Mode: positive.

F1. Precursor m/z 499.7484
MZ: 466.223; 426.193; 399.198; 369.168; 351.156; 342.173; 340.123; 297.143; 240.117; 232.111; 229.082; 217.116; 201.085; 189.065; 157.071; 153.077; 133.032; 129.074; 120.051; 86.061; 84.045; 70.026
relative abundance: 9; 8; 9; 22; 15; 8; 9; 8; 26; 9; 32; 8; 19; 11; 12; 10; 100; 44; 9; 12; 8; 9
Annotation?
Low-mass fragments fit 153.077 C6H9N4O+, 84.045 C4H6NO+. Elutes at 169 s.

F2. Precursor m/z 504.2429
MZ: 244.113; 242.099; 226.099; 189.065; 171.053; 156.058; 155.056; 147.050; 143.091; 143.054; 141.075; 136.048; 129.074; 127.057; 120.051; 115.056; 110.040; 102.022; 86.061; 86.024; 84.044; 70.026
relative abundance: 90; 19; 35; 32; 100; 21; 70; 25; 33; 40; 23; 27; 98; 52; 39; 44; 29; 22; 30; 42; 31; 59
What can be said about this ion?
Low-mass fragments fit 86.024 C3H4NO2+, 84.044 C4H6NO+. Often a marker: 84.044 (glutamate or glutamine fragment); isomers are possible. Elutes at 155 s.

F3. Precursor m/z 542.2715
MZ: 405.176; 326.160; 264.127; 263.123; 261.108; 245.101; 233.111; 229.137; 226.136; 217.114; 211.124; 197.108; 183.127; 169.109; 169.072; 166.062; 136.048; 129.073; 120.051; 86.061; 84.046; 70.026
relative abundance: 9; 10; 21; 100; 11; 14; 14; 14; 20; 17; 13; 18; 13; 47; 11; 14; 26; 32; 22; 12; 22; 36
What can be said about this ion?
Low-mass fragments fit 169.072 C6H9N4O2+. Elutes at 190 s.

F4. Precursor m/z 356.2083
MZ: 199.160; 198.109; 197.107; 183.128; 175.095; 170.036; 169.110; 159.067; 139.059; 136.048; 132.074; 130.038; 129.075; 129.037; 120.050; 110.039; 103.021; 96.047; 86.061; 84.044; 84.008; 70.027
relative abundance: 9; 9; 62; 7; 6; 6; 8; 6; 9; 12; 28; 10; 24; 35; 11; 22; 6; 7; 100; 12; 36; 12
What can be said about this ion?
Low-mass fragments fit 159.067 C8H7N4+, 84.044 C4H6NO+, 84.008 C3H2NO2+. Elutes at 188 s.

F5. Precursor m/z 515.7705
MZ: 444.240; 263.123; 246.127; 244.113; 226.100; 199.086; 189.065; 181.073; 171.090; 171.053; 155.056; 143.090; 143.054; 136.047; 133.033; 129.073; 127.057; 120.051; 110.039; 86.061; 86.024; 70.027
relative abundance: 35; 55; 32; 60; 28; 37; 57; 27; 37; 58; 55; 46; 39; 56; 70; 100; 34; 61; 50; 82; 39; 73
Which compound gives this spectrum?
Not annotated. Elutes at 166 s.

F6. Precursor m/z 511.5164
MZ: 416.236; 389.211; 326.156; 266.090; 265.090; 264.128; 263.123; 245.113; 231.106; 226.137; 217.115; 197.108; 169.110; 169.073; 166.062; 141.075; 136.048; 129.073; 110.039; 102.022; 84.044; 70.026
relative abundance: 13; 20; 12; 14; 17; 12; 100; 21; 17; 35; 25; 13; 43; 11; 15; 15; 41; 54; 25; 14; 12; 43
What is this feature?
Low-mass fragments fit 84.044 C4H6NO+. Elutes at 248 s.

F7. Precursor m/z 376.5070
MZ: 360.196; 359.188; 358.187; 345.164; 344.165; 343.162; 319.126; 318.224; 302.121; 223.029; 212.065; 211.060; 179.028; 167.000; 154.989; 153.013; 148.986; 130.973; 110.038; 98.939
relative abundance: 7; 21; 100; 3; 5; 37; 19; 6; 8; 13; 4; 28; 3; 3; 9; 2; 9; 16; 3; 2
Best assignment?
Likely inorganic or metal-containing ion. This scan alone may not settle the call. Elutes at 275 s.

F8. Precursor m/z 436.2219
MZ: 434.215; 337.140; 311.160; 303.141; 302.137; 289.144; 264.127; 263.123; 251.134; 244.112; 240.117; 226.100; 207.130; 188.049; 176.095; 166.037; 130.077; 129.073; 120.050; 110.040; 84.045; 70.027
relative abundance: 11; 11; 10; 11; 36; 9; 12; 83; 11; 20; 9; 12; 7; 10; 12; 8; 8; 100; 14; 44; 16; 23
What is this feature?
Low-mass fragments fit 84.045 C4H6NO+. Often a marker: 84.045 (glutamate or glutamine fragment); isomers are possible. Elutes at 165 s.

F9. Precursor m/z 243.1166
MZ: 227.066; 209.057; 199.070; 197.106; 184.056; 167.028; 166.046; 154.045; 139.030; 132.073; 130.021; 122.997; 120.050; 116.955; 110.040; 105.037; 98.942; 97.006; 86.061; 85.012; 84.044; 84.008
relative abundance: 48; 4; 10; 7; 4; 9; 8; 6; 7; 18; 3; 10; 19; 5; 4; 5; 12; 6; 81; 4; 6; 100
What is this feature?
Low-mass fragments fit 84.044 C4H6NO+, 84.008 C3H2NO2+. Elutes at 149 s.

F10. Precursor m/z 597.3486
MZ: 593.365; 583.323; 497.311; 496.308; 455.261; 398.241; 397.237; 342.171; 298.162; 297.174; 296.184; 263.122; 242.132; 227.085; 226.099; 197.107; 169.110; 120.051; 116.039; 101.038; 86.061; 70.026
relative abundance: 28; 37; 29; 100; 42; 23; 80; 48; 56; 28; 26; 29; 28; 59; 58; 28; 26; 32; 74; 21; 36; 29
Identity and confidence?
Unknown. Elutes at 211 s.

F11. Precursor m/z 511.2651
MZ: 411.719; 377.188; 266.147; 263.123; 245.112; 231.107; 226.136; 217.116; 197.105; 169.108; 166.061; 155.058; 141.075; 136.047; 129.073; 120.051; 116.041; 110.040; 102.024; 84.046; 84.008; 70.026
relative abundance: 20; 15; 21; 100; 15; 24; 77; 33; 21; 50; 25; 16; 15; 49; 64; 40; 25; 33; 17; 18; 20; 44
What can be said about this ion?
Low-mass fragments fit 169.108 C7H13N4O+, 84.008 C3H2NO2+. Elutes at 245 s.

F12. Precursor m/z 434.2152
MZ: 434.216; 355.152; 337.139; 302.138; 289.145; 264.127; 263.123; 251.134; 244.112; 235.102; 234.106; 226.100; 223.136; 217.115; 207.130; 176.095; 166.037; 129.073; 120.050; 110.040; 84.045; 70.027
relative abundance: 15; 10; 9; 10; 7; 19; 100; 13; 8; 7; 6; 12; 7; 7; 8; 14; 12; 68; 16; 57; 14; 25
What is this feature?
Low-mass fragments fit 84.045 C4H6NO+. Elutes at 166 s.

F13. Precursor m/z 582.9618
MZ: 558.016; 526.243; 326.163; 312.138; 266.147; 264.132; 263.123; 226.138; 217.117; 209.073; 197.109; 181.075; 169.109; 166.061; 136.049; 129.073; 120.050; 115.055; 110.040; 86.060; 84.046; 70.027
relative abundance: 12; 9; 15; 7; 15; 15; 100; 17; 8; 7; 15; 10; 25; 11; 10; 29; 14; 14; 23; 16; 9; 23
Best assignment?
Low-mass fragments fit 86.060 C4H8NO+. Elutes at 246 s.

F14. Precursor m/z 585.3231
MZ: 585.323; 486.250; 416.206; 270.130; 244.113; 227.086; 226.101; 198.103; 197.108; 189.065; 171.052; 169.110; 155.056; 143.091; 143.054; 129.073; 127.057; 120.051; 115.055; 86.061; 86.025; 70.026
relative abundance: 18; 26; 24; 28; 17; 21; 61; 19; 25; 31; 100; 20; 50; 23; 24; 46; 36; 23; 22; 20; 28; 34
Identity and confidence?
Not annotated. Elutes at 158 s.

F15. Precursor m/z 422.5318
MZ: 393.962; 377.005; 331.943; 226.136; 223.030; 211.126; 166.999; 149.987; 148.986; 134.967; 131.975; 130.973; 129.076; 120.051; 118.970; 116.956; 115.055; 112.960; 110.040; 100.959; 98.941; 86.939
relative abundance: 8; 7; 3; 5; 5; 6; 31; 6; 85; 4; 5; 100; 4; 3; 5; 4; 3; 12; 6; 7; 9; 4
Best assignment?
Likely inorganic or metal-containing ion. Elutes at 244 s.

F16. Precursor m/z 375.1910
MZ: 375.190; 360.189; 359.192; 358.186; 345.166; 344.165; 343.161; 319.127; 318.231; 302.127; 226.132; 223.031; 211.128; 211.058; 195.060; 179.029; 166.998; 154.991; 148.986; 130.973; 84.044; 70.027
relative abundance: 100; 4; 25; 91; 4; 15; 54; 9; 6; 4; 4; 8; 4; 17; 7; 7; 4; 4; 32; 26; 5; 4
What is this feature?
Losses from the precursor: C4H8 to 319.127. Best ion formula, uncertain: C20H27N2O5+. Another ion of the same compound would help confirm this. Elutes at 278 s.

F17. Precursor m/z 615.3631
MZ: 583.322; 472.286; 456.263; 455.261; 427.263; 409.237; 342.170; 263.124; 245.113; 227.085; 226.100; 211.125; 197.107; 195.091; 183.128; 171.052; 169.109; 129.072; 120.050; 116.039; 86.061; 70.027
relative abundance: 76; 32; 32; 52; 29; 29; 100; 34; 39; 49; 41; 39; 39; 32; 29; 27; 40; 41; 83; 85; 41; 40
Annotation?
Not annotated. Elutes at 222 s.

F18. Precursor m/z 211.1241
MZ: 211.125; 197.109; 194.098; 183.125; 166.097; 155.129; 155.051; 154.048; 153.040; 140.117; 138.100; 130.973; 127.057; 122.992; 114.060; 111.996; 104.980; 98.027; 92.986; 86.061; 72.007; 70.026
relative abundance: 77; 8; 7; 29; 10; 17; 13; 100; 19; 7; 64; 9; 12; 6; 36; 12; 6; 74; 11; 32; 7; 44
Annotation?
No annotation. Elutes at 236 s.

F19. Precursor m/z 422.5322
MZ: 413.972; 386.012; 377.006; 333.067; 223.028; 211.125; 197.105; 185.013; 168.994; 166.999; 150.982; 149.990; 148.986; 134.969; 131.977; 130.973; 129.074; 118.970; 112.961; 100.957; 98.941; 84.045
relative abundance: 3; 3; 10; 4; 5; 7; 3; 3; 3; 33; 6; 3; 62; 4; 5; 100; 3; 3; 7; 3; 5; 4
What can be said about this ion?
Likely inorganic or metal-containing ion. Elutes at 277 s.

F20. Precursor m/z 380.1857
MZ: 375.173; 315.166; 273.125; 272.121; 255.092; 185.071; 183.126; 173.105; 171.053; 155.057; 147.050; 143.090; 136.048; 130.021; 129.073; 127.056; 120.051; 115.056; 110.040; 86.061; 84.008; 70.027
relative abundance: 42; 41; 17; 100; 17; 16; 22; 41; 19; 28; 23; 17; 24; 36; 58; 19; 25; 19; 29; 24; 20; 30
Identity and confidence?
Low-mass fragments fit 84.008 C3H2NO2+. Elutes at 148 s.

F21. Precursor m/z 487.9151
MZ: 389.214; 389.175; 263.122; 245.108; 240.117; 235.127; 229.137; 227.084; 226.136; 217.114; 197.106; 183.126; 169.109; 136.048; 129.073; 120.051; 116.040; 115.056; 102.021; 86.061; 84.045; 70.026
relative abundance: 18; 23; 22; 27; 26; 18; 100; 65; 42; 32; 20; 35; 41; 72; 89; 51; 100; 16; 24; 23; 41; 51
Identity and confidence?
Unknown. Elutes at 184 s.

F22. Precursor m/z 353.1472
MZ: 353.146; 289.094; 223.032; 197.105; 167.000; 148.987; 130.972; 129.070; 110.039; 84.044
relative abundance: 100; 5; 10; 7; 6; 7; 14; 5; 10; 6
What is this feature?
Best ion formula, uncertain: C18H22N2NaO4+. This scan alone may not settle the call. Elutes at 254 s.

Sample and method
Study organism: Skin microbe isolates
Instrument: impact HD
Extract: SPE HLB, 100% MeOH elution
Material: culture extract of skin isolate
Setting: human skin isolate
Medium: TSB
Dataset: Human Skin Microbiome Isolates
